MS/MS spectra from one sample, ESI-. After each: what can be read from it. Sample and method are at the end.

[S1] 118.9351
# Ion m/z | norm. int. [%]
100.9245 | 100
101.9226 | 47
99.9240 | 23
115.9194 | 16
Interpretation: Reads as inorganic or metal-containing ion. This scan alone may not settle the call. The spectrum may be mixed. RT 2.3 min. CE 21.5.

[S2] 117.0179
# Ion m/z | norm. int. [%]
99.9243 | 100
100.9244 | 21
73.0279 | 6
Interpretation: Reads as inorganic or metal-containing ion. The spectrum may be mixed. RT 2.3 min. CE 21.5.

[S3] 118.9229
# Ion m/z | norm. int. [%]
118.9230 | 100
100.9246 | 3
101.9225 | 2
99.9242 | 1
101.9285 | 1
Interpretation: Reads as inorganic or metal-containing ion. RT 2.3 min. CE 21.5.

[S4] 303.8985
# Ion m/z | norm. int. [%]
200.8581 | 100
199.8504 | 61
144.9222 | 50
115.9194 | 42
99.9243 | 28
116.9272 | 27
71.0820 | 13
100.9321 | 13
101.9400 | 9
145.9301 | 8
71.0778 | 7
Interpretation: Reads as inorganic or metal-containing ion. RT 2.3 min. CE 21.5.

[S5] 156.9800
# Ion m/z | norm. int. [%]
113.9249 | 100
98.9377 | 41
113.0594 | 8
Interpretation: Reads as inorganic or metal-containing ion. RT 2.3 min. CE 21.5.

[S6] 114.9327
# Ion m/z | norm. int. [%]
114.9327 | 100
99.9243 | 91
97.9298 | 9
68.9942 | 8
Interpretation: Reads as inorganic or metal-containing ion. This scan alone may not settle the call. RT 2.3 min. CE 21.5.

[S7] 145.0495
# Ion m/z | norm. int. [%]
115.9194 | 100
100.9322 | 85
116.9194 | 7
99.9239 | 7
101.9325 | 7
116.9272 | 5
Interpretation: Reads as inorganic or metal-containing ion. The spectrum may be mixed. RT 2.3 min. CE 21.5.

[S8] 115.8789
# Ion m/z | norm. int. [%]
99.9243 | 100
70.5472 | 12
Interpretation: Reads as inorganic or metal-containing ion. This scan alone may not settle the call. The spectrum may be mixed. RT 2.3 min. CE 21.5.

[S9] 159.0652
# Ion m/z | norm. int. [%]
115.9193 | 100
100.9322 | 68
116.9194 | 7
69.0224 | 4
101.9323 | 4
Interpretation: Reads as inorganic or metal-containing ion. The spectrum may be mixed. RT 2.3 min. CE 21.5.

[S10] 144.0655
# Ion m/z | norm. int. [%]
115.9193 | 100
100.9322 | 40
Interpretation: Reads as inorganic or metal-containing ion. RT 2.3 min. CE 21.5.

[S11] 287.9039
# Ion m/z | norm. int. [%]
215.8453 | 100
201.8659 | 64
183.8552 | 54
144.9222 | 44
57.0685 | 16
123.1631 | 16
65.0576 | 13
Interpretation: Reads as inorganic or metal-containing ion. RT 2.3 min. CE 21.5.

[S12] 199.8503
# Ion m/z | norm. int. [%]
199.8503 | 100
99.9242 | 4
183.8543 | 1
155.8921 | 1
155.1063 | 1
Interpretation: Reads as inorganic or metal-containing ion. RT 2.3 min. CE 21.5.

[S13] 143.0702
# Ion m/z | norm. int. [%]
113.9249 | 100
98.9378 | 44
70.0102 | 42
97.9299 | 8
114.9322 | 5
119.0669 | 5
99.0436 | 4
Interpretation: Reads as inorganic or metal-containing ion. This scan alone may not settle the call. The spectrum may be mixed. RT 2.3 min. CE 21.5.

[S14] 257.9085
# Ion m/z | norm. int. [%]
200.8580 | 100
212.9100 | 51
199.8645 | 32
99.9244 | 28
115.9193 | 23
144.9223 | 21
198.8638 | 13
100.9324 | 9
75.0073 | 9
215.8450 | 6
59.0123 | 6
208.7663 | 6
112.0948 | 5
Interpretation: Reads as inorganic or metal-containing ion. RT 2.3 min. CE 21.5.

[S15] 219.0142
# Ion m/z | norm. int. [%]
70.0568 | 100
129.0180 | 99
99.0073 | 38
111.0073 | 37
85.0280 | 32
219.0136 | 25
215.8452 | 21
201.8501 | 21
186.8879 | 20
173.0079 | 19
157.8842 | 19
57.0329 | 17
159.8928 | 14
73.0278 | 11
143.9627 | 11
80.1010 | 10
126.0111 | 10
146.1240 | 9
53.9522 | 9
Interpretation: Ion formula probably C7H7O8-. RT 2.3 min. CE 21.5.

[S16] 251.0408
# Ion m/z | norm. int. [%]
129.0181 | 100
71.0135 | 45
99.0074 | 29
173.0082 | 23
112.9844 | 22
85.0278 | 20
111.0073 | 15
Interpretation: Composition C8H11O9-; not identified further. RT 2.3 min. CE 21.5.

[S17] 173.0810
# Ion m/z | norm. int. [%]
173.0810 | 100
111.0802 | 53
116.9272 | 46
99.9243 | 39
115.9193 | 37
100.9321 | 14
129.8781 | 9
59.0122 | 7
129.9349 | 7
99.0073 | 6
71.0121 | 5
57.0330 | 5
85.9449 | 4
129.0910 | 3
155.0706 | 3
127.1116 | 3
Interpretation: Reads as inorganic or metal-containing ion. RT 2.3 min. CE 21.5.

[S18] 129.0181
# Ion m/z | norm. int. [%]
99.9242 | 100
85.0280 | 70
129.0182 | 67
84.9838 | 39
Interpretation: Reads as inorganic or metal-containing ion. This scan alone may not settle the call. The spectrum may be mixed. RT 2.3 min. CE 21.5.

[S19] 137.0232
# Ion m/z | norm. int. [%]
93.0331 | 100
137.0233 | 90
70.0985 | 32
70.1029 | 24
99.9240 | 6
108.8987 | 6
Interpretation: Reads as inorganic or metal-containing ion. This scan alone may not settle the call. The spectrum may be mixed. RT 2.3 min. CE 21.5.

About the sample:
Sample origin: Solanum lycopersicum
Instrument: Thermo Q Exactive Plus Orbitrap
Study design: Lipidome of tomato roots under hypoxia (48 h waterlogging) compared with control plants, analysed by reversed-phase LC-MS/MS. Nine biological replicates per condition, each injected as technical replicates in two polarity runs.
This injection: strain: Moneymaker; material: roots; method: C30 reversed phase, negative mode; extract: isopropanol/chloroform/methanol lipid extraction; treatment: hypoxia (48 h waterlogging)
Dataset: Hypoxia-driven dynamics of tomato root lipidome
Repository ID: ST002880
